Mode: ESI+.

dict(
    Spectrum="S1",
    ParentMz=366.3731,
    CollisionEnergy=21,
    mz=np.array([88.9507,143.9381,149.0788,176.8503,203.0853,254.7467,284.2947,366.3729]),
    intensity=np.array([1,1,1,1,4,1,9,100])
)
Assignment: Tentative composition C24H48NO+. It comes off at 10.6 min.
Peaks: 366.3729: C24H48NO+ (precursor); 284.2947: C18H38NO+ loss of C6H10

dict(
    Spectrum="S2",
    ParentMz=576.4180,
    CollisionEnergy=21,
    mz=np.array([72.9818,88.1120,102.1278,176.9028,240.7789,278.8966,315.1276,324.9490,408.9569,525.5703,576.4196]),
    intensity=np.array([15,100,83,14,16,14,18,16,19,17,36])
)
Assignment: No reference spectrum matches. No formula scored well. It comes off at 10.6 min.

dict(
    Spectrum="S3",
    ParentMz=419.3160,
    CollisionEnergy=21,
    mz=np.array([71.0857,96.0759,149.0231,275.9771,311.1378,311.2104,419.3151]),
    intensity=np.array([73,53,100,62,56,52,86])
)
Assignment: Tentative composition C26H43O4+. It comes off at 10.6 min.

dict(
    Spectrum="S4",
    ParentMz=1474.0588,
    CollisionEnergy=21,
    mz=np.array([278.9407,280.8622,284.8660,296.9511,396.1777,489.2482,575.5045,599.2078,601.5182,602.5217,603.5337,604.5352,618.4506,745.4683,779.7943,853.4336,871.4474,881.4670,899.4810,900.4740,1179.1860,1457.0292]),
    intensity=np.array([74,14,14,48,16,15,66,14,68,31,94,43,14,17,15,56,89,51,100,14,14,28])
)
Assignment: Tentative composition C81H152NO17P2+. What was isolated is the M+1 isotope of that ion. The spectrum may be mixed. It comes off at 10.6 min.

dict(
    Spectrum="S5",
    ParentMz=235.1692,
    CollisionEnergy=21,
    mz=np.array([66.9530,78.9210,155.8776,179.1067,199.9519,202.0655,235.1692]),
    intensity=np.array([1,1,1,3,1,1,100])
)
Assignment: Tentative composition C15H23O2+. It comes off at 10.7 min.

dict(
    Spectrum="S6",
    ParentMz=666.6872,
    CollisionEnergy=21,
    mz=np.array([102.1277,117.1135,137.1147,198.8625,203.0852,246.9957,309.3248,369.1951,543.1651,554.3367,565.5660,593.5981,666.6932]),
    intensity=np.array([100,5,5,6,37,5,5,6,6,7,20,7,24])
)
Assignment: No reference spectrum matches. Tentative formulas, best first: C42H88N3O2+ 0.52. Under C42H88N3O2+: fragment formulas: 593.5981 C38H77N2O2+, 565.5660 C36H73N2O2+, 102.1277 C6H16N+. It comes off at 10.7 min.

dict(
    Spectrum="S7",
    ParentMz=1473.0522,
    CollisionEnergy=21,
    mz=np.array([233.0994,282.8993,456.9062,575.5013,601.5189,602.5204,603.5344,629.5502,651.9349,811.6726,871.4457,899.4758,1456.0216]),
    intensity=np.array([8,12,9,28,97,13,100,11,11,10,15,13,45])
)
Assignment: Tentative composition C81H152NO17P2+. Some main peaks are unassigned, so the spectrum may be mixed. It comes off at 10.7 min.

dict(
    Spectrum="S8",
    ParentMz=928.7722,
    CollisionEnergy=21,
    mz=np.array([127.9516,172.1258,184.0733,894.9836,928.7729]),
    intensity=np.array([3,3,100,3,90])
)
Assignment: Likely the lipid PC 46:1 (C54H106NO8P, [M+H]+). It comes off at 10.7 min.
Peaks: 928.7729: C54H107NO8P+ (precursor); 184.0733: C5H15NO4P+

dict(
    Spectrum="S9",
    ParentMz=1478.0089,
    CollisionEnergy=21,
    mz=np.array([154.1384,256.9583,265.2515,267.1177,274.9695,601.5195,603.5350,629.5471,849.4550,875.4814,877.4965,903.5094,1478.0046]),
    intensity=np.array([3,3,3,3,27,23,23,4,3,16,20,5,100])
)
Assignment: Tentative composition C81H148NaO17P2+. It comes off at 10.7 min.

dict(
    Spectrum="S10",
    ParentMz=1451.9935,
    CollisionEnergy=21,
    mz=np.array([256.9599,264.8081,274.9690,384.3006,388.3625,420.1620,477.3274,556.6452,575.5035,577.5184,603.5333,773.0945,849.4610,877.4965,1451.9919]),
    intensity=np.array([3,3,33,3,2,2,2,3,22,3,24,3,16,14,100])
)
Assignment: Ion C79H146NaO17P2+, likely [M+Na]+ of C79H146O17P2; structure open. It comes off at 10.7 min.

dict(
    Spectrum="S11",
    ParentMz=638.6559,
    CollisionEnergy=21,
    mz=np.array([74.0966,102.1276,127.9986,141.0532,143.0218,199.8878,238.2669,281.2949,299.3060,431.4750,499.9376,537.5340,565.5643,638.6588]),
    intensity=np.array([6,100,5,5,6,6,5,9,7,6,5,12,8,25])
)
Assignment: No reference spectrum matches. Tentative formulas, best first: C40H84N3O2+ 0.46. It comes off at 10.7 min.

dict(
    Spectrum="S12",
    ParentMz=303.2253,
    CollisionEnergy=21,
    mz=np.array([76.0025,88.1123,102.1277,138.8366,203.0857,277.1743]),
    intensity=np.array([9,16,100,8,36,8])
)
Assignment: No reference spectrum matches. No formula scored well. It comes off at 10.7 min.

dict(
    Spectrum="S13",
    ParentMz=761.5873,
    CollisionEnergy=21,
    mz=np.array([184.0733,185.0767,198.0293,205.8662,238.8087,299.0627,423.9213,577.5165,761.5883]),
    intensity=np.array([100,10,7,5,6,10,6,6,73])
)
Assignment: Lipid PC 34:1 (C42H82NO8P, [M+H]+); chains and positions are not fixed. What was isolated is the M+1 isotope of that ion. The spectrum may be mixed. It comes off at 10.7 min.

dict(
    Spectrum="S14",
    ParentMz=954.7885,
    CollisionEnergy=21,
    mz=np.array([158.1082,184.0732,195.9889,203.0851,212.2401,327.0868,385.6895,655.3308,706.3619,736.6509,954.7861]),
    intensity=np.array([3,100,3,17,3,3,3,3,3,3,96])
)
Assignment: Tentative composition C56H109NO8P+. It comes off at 10.8 min.
Peaks: 954.7861: C56H109NO8P+ (precursor); 203.0851: C16H11+; 184.0732: C5H15NO4P+

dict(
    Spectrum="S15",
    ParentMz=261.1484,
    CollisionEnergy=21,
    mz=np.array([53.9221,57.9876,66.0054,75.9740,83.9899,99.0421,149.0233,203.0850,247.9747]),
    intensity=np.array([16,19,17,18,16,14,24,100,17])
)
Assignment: Tentative composition C16H21O3+. A better scan would help confirm this. Some main peaks are unassigned, so the spectrum may be mixed. It comes off at 10.8 min.

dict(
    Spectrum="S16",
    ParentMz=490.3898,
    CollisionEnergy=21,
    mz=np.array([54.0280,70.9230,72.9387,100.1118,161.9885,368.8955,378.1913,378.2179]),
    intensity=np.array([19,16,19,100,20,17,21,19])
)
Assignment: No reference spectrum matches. No formula scored well. It comes off at 10.8 min.

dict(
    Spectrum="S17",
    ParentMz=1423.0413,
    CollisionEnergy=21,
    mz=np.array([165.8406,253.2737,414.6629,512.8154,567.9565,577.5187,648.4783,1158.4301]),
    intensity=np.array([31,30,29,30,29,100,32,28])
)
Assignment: Tentative composition C77H150NO17P2+. A better scan would help confirm this. Some main peaks are unassigned, so the spectrum may be mixed. It comes off at 10.8 min.

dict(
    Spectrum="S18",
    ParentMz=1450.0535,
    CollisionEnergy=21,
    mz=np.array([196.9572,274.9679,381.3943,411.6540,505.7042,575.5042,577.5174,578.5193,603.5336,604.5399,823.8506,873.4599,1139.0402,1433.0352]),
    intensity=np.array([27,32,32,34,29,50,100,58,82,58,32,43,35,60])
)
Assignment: Tentative composition C79H152NO17P2+. What was isolated is the M+1 isotope of that ion. It comes off at 10.9 min.

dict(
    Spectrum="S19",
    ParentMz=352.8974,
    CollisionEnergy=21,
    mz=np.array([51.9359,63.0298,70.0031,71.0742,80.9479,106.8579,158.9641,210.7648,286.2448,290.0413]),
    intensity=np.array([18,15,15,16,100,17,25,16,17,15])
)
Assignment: Likely salt cluster ion: C4O4ClF6Na4+. A better scan would help confirm this. It comes off at 10.9 min.

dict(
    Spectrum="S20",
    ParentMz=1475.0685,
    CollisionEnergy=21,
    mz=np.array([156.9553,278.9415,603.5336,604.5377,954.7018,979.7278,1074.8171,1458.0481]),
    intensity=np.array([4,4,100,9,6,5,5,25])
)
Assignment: Composition C81H154NO17P2+; not identified further. Some main peaks are unassigned, so the spectrum may be mixed. It comes off at 10.9 min.

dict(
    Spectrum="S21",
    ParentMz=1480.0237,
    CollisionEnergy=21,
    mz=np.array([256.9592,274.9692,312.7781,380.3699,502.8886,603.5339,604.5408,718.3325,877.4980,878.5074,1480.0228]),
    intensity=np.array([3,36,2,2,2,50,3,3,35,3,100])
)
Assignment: Tentative composition C81H150NaO17P2+. A better scan would help confirm this. It comes off at 10.9 min.

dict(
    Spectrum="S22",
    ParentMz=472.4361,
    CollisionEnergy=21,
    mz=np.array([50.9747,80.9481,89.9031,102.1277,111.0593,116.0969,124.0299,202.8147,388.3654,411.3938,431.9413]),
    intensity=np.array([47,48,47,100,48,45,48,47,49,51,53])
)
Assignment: Tentative composition C28H58NO4+. A better scan would help confirm this. Some main peaks are unassigned, so the spectrum may be mixed. It comes off at 10.9 min.

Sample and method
Source: Homo sapiens; human cytomegalovirus
Acquired on: Thermo Orbitrap Exploris 240
Study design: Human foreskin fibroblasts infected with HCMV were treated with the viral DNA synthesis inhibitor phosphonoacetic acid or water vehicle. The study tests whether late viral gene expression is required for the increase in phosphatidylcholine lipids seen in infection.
This injection: method: positive mode, reversed phase C18; material: cultured primary fibroblast cells; treatment: HCMV infection with vehicle (water); time: 72 hours post infection; strain: primary human foreskin fibroblasts (HFF)
Study: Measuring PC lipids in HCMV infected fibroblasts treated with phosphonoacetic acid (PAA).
